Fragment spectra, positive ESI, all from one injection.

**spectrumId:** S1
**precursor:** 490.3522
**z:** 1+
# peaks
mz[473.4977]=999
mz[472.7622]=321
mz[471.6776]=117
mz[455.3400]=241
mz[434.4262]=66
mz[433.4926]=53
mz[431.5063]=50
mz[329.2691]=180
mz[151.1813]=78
Tentative composition C29H48NO5+. A better scan would help confirm this. Much of the strong signal is not assigned to this ion. Elutes at 35.1 min.

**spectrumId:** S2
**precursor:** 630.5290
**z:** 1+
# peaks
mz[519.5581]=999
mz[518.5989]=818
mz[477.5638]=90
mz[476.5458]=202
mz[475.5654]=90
Reads as inorganic or metal-containing ion. Confidence 0.80. Elutes at 35.2 min.

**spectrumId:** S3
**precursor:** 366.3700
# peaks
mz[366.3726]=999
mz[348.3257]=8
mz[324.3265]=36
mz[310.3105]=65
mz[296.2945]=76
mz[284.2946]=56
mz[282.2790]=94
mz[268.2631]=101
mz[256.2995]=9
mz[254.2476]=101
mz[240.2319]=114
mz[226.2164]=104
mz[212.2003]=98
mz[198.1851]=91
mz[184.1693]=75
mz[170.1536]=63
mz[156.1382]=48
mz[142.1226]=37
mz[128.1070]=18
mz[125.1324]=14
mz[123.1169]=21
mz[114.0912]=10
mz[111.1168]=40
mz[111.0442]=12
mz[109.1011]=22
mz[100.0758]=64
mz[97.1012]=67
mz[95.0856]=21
[M+H]+ of C24H47NO; a weak lead is N-pentylnonadec-9-enamide, CCCCCCCCCC=CCCCCCCCC(=O)NCCCCC or something close to it. Class: Fatty Acyls. Confidence 0.52. Elutes at 35.3 min.
Assigned peaks: m/z 95.0856 C7H11+ | m/z 97.1012 C7H13+ | m/z 100.0758 C5H10NO+ | m/z 109.1011 C8H13+ | m/z 111.1168 C8H15+ | m/z 114.0912 C6H12NO+ | m/z 123.1169 C9H15+ | m/z 125.1324 C9H17+ | m/z 128.1070 C7H14NO+ | m/z 142.1226 C8H16NO+ | m/z 156.1382 C9H18NO+ | m/z 170.1536 C10H20NO+ | m/z 184.1693 C11H22NO+ | m/z 198.1851 C12H24NO+ | m/z 212.2003 C13H26NO+ | m/z 226.2164 C14H28NO+ | m/z 240.2319 C15H30NO+ | m/z 254.2476 C16H32NO+ | m/z 256.2995 C17H38N+ | m/z 268.2631 C17H34NO+ (loss of C7H14) | m/z 282.2790 C18H36NO+ (loss of C6H12) | m/z 284.2946 C18H38NO+ (loss of C6H10) | m/z 296.2945 C19H38NO+ (loss of C5H10) | m/z 310.3105 C20H40NO+ (loss of C4H8) | m/z 324.3265 C21H42NO+ (loss of C3H6) | m/z 366.3726 C24H48NO+ (precursor)

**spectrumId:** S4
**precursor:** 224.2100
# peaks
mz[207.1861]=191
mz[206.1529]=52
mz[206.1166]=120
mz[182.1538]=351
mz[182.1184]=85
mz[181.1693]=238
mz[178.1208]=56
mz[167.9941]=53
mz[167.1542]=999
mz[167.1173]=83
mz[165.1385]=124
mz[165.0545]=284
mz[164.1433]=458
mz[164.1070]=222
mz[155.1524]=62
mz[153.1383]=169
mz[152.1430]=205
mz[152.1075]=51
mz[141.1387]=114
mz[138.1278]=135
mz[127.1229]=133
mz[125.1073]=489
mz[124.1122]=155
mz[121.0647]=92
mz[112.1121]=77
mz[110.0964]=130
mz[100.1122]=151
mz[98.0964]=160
Tentative composition C13H26N3+. A better scan would help confirm this. Confidence 0.55. Elutes at 35.3 min.
Assigned peaks: m/z 98.0964 C6H12N+ | m/z 100.1122 C6H14N+ | m/z 110.0964 C7H12N+ | m/z 112.1121 C7H14N+ | m/z 124.1122 C8H14N+ | m/z 125.1073 C7H13N2+ (loss of C6H13N) | m/z 127.1229 C7H15N2+ (loss of C6H11N) | m/z 138.1278 C9H16N+ (loss of C4H10N2) | m/z 141.1387 C8H17N2+ (loss of C5H9N) | m/z 152.1430 C10H18N+ (loss of C3H8N2) | m/z 153.1383 C9H17N2+ (loss of C4H9N) | m/z 164.1433 C11H18N+ (loss of C2H8N2) | m/z 165.1385 C10H17N2+ (loss of C3H9N) | m/z 167.1542 C10H19N2+ (loss of C3H7N) | m/z 181.1693 C11H21N2+ (loss of C2H5N) | m/z 207.1861 C13H23N2+ (loss of NH3)

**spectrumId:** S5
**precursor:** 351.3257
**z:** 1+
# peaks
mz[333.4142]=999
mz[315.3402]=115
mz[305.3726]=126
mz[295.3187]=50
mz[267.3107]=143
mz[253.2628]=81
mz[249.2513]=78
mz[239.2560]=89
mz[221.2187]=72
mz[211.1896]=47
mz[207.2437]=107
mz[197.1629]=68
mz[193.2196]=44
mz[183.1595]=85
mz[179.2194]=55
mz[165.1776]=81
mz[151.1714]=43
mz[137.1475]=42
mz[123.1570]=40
Ion formula C23H43O2+; adduct and structure open. A better scan would help confirm this. Much of the strong signal is not assigned to this ion. Elutes at 35.3 min.

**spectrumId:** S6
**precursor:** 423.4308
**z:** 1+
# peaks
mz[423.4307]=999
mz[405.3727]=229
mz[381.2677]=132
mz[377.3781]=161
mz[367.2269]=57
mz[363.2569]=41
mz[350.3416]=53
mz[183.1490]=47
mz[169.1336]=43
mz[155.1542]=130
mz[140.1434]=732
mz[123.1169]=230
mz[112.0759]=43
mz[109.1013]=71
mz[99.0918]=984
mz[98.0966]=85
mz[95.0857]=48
[M+H]+ of C27H54N2O; a weak lead is N-(2,2,6,6-tetramethylpiperidin-4-yl)octadecanamide, CCCCCCCCCCCCCCCCCC(=O)NC1CC(C)(C)NC(C)(C)C1 or something close to it. Confidence 0.64. Elutes at 35.4 min.
Possible structures for C27H54N2O [M+H]+ (probability): N-(2,2,6,6-tetramethylpiperidin-4-yl)octadecanamide, CCCCCCCCCCCCCCCCCC(=O)NC1CC(C)(C)NC(C)(C)C1, p=0.64 | none of these, p=0.36
Assigned peaks: m/z 95.0857 C7H11+ | m/z 98.0966 C6H12N+ | m/z 99.0918 C5H11N2+ | m/z 109.1013 C8H13+ | m/z 112.0759 C6H10NO+ | m/z 123.1169 C9H15+ | m/z 140.1434 C9H18N+ | m/z 155.1542 C9H19N2+ | m/z 169.1336 C9H17N2O+ | m/z 183.1490 C10H19N2O+ | m/z 350.3416 C23H44NO+ (loss of C4H11N) | m/z 377.3781 C26H49O+ (loss of CH6N2) | m/z 423.4307 C27H55N2O+ (precursor)

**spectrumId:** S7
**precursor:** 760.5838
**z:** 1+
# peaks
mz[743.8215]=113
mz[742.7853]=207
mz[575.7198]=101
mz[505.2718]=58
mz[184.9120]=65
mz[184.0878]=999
Likely the lipid PC 34:1 (C42H82NO8P, [M+H]+). Confidence 0.89. Elutes at 35.5 min.

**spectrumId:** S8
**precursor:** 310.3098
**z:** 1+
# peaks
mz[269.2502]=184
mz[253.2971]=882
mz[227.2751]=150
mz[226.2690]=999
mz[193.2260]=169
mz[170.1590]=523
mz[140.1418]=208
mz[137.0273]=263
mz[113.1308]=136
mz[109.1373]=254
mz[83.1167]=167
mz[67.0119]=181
Tentative composition C20H40NO+. Much of the strong signal is not assigned to this ion. Elutes at 35.5 min.

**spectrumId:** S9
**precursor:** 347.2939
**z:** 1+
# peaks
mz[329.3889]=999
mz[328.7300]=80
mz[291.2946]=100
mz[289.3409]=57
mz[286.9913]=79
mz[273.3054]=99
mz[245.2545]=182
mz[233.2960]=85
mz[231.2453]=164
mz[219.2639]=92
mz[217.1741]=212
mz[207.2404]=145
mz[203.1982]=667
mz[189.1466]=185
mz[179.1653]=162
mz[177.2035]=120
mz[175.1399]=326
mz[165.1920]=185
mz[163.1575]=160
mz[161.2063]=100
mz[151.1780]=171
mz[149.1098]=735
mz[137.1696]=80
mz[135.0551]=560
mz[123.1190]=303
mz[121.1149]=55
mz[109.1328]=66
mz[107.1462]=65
Ion formula C23H39O2+; adduct and structure open. A better scan would help confirm this. Much of the strong signal is not assigned to this ion. Elutes at 35.6 min.

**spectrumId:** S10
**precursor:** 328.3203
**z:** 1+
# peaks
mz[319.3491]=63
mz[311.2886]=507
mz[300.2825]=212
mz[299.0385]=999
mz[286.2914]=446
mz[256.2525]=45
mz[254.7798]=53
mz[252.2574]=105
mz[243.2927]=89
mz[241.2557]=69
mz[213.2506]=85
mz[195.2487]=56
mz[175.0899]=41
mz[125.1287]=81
Ion formula C20H42NO2+; adduct and structure open. Much of the strong signal is not assigned to this ion. Elutes at 35.6 min.

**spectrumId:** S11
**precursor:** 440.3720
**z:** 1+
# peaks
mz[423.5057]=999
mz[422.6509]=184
Tentative composition C26H50NO4+. A better scan would help confirm this. Much of the strong signal is not assigned to this ion. Elutes at 35.6 min.

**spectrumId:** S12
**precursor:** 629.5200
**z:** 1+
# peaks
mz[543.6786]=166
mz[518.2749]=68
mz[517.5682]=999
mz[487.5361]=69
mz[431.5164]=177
Reads as inorganic or metal-containing ion. A better scan would help confirm this. Confidence 0.78. Elutes at 35.7 min.

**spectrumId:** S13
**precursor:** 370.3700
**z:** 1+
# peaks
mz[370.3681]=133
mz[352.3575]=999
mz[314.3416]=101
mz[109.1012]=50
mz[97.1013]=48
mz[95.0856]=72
[M+H]+ of C23H47NO2; a weak lead is 3-hydroxyoctadecanoyl amylamine, CCCCCCCCCCCCCCCC(O)CC(=O)NCCCCC or something close to it. Confidence 0.61. Elutes at 35.7 min.
Assigned peaks: m/z 95.0856 C7H11+ | m/z 97.1013 C7H13+ | m/z 109.1012 C8H13+ | m/z 314.3416 C20H44NO+ (loss of C3H4O) | m/z 352.3575 C23H46NO+ (loss of H2O) | m/z 370.3681 C23H48NO2+ (precursor)

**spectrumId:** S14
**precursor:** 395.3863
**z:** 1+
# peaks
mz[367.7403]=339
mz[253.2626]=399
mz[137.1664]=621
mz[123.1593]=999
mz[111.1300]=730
Tentative composition C26H51O2+. A better scan would help confirm this. Much of the strong signal is not assigned to this ion. Elutes at 35.7 min.

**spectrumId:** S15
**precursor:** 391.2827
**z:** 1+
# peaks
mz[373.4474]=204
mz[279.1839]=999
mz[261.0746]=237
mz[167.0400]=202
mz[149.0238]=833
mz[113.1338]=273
Ion C24H39O4+, likely [M+H]+ of C24H38O4; structure open. Much of the strong signal is not assigned to this ion. Elutes at 35.7 min.

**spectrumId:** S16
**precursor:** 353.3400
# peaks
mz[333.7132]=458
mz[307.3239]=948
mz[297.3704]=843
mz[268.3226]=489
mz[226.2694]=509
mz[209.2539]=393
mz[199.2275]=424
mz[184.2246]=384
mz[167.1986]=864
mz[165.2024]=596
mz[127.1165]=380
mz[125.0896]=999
Ion formula C23H45O2+; adduct and structure open. A better scan would help confirm this. Much of the strong signal is not assigned to this ion. Elutes at 35.8 min.

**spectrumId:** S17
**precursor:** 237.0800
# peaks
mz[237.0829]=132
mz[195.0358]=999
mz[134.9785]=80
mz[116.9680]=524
Reads as calcium adduct ion (CaC8H21O3S+). Confidence 0.93. Elutes at 35.9 min.

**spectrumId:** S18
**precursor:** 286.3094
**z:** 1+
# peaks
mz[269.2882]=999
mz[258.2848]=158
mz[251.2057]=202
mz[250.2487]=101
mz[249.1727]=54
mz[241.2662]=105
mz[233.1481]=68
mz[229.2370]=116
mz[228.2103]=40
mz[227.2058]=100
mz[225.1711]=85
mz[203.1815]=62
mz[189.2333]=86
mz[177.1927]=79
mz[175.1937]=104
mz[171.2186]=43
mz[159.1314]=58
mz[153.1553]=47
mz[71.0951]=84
Tentative composition C18H40NO+. Much of the strong signal is not assigned to this ion. Elutes at 35.9 min.

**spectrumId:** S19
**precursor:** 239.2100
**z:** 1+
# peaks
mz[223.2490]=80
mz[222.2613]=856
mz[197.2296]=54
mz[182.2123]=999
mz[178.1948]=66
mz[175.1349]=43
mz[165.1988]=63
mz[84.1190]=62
Ion formula C14H27N2O+; adduct and structure open. A better scan would help confirm this. Much of the strong signal is not assigned to this ion. Elutes at 35.9 min.

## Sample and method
Source: Homo sapiens
Acquired on: LTQ Orbitrap Velos
Study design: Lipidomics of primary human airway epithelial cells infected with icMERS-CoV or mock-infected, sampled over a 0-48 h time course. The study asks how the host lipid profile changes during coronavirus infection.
Material: primary human airway epithelial cells
Time: 12 h
Treatment: mock infection
Method: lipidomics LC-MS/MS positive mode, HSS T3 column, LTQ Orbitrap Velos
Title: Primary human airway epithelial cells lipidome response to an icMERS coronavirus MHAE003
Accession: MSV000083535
